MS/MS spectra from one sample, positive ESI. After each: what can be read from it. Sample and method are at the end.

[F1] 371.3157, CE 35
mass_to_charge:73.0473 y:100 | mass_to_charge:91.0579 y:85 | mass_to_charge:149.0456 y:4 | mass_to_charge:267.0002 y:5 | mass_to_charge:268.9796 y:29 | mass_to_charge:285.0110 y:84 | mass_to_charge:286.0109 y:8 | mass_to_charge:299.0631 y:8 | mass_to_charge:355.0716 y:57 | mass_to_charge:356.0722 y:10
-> Tentative composition C22H43O4+. This spectrum alone may not be enough to confirm it. Much of the strong signal is not assigned to this ion. The spectrum may be mixed. Eluted at 0.1 min.

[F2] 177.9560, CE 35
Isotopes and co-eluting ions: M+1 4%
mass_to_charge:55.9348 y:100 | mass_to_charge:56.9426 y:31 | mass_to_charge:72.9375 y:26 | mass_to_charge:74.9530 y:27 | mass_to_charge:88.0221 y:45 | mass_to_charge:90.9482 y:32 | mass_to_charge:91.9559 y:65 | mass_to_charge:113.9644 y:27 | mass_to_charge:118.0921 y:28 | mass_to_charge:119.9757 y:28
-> Reads as inorganic or metal-containing ion. Confidence 0.80. Eluted at 0.2 min.

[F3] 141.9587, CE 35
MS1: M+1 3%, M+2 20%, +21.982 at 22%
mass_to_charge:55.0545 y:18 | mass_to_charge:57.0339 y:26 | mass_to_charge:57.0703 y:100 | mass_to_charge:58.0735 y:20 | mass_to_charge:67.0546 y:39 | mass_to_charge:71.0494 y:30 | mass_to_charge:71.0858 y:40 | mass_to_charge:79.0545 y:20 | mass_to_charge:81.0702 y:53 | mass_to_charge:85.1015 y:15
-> No formula scored well. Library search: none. Eluted at 0.2 min.

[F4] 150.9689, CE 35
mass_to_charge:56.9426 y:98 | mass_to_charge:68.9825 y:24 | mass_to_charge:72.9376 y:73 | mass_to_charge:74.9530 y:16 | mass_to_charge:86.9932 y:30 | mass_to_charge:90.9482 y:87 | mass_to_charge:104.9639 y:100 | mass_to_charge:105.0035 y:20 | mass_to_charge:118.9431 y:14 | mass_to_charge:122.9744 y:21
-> Likely iron adduct ion: FeC2H7O4+. Confidence 0.97. The spectrum may be mixed. Eluted at 0.5 min.

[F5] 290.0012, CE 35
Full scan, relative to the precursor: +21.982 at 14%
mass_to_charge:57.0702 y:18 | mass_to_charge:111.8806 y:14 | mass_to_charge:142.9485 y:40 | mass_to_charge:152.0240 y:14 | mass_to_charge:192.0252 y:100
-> Neutral losses: H3PO4 to 192.0252. By mass alone: 57.0702 C4H9+. No formula scored well. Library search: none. Eluted at 0.7 min.

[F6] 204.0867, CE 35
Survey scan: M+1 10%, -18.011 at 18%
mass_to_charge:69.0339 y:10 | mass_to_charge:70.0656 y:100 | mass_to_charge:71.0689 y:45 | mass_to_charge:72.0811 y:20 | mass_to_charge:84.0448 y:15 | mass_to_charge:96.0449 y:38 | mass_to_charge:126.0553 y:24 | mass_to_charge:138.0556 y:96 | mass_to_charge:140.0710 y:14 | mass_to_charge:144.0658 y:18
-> [M+H-H2O]+ of C8H15NO6; a weak lead is N-acetylglucosamine, CC(=O)NC1C(O)OC(CO)C(O)C1O or something close to it. Confidence 0.70. Eluted at 0.8 min.
Candidates, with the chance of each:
- N-acetylglucosamine, CC(=O)NC1C(O)OC(CO)C(O)C1O as [M+H-H2O]+, p=27%
- N-Acetyl-D-Mannosamine, CC(=O)NC(C=O)C(O)C(O)C(O)CO as [M+H-H2O]+, p=12%
- CC(=O)NC1C2OCC(O2)C(O)C1O as [M+H]+, p=10%
- CC(=O)NC1C(O)C(O)OC(CO)C1O as [M+H-H2O]+, p=4%
- none of these, p=47%
Fragment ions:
- 69.0339 C4H5O+ loss of C4H9NO4
- 70.0656 C4H8N+ loss of C4H6O5
- 72.0811 C4H10N+ loss of C4H4O5
- 84.0448 C4H6NO+ loss of C4H8O4
- 96.0449 C5H6NO+ loss of C3H8O4
- 126.0553 C6H8NO2+ loss of C2H6O3
- 138.0556 C7H8NO2+ loss of CH6O3
- 140.0710 C7H10NO2+ loss of CH2O2 + H2O
- 144.0658 C6H10NO3+ loss of C2H4O2

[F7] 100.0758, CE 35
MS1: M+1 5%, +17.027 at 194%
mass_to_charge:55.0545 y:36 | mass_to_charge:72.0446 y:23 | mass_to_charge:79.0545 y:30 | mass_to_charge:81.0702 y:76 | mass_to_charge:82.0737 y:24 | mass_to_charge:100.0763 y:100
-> The ion is C5H10NO+. Eluted at 0.8 min.

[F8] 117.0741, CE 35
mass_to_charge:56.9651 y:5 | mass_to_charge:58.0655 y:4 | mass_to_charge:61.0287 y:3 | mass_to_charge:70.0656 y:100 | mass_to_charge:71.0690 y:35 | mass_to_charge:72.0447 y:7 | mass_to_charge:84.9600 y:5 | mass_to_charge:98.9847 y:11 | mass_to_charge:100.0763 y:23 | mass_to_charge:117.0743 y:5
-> [M+H]+ of C5H9NO2, probably Proline, O=C(O)C1CCCN1. What was isolated is the M+1 isotope of that ion. Confidence 0.85. The spectrum may be mixed. Eluted at 0.9 min.

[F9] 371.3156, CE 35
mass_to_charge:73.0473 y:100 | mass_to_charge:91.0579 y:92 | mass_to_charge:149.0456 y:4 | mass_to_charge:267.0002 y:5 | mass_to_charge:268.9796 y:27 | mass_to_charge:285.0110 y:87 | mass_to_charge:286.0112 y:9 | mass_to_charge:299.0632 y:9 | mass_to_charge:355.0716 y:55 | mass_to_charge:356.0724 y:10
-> Tentative composition C22H43O4+. This spectrum alone may not be enough to confirm it. Much of the strong signal is not assigned to this ion. The spectrum may be mixed. Eluted at 1.0 min.

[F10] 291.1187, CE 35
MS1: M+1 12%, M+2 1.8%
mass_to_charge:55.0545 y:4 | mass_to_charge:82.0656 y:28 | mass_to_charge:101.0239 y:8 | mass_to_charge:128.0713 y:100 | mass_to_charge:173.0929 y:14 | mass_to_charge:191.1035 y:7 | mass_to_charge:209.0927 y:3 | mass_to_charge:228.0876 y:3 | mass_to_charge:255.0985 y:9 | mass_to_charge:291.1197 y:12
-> Tentatively N-succinyl-LL-2,6-diaminopimelic acid, NC(CCCC(NC(=O)CCC(=O)O)C(=O)O)C(=O)O (C11H18N2O7, [M+H]+). Confidence 0.68. Eluted at 1.1 min.
Candidates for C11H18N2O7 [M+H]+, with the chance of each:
- N-succinyl-LL-2,6-diaminopimelic acid, NC(CCCC(NC(=O)CCC(=O)O)C(=O)O)C(=O)O, p=68%
- none of these, p=32%
Fragment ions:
- 82.0656 C5H8N+
- 101.0239 C4H5O3+ loss of C7H14N2O4
- 128.0713 C6H10NO2+ loss of C5H9NO5
- 173.0929 C7H13N2O3+ loss of C4H6O4
- 191.1035 C7H15N2O4+ loss of C4H4O3
- 255.0985 C11H15N2O5+ loss of 2 H2O
- 291.1197 C11H19N2O7+ precursor

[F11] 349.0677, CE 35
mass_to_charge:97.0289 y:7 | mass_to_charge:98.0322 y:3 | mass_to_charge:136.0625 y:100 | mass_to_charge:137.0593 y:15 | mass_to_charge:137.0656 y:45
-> By mass alone: 136.0625 C5H6N5+, 97.0289 C5H5O2+. No formula scored well. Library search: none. The spectrum may be mixed. Eluted at 1.2 min.

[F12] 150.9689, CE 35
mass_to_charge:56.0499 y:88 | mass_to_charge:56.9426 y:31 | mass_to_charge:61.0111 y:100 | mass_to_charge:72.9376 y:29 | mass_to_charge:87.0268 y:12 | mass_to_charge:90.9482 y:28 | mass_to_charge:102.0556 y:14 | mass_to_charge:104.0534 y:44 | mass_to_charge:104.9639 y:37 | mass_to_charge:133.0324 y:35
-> Likely iron adduct ion: FeC2H7O4+. Confidence 0.97. The spectrum may be mixed. Eluted at 1.4 min.

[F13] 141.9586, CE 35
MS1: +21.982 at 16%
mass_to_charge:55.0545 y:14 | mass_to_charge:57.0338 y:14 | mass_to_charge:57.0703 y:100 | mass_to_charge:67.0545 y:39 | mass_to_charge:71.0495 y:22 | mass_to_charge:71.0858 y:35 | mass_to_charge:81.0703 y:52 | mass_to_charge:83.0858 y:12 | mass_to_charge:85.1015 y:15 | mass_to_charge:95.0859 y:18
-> No formula scored well. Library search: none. Eluted at 1.5 min.

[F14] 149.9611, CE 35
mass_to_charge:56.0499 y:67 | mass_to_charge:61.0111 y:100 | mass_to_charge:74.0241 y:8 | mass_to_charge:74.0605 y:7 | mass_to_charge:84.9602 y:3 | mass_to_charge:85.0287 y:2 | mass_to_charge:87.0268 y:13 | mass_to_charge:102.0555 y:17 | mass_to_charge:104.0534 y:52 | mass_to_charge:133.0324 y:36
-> Reads as inorganic or metal-containing ion. This scan alone may not settle the call. Confidence 0.78. The spectrum may be mixed. Eluted at 1.5 min.

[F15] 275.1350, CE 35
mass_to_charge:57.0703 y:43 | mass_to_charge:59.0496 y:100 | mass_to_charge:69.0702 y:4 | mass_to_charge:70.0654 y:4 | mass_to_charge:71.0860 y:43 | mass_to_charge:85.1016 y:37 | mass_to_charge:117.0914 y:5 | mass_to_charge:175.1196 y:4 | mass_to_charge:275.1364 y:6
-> Tentative composition C10H19N4O5+. This spectrum alone may not be enough to confirm it. Confidence 0.70. The spectrum may be mixed. Eluted at 1.9 min.
Fragment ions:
- 57.0703 C4H9+
- 59.0496 C3H7O+
- 70.0654 C4H8N+
- 71.0860 C5H11+
- 85.1016 C6H13+ loss of C4H6N4O5
- 117.0914 C6H13O2+ loss of C4H6N4O3
- 275.1364 C10H19N4O5+ precursor

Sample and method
Organism or sample type: Vibrio cholerae
Mass spectrometer: Thermo Fusion Orbitrap
Strain: N16961 background
Material: bacterial cells
Genotype: wild type
Method: rp pos
Sample metadata: sample source: Bacterial origin
Dataset: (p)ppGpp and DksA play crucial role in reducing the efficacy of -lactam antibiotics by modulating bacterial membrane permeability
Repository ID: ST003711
